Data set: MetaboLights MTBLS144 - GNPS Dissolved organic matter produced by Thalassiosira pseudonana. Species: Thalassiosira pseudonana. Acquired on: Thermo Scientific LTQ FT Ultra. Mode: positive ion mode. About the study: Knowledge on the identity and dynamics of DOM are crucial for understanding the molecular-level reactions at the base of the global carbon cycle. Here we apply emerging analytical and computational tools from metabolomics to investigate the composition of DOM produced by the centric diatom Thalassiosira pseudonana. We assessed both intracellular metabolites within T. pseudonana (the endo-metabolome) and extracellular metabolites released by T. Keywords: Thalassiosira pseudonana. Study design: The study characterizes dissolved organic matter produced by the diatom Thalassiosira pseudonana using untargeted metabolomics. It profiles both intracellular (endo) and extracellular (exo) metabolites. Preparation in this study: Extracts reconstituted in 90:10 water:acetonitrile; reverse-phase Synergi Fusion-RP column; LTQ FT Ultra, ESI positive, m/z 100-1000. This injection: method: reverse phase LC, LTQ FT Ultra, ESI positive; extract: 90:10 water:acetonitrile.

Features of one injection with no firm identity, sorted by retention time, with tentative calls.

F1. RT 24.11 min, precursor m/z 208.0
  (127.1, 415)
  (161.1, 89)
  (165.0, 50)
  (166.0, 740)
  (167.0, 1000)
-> Reads as inorganic or metal-containing ion. A better scan would help confirm this. Estimated probability 0.78.

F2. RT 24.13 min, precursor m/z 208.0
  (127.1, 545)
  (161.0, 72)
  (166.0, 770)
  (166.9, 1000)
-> Reads as inorganic or metal-containing ion. A better scan would help confirm this. Estimated probability 0.68.

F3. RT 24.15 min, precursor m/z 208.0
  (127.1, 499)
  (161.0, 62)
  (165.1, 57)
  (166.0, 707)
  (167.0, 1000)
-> Reads as inorganic or metal-containing ion. A better scan would help confirm this. Estimated probability 0.78.
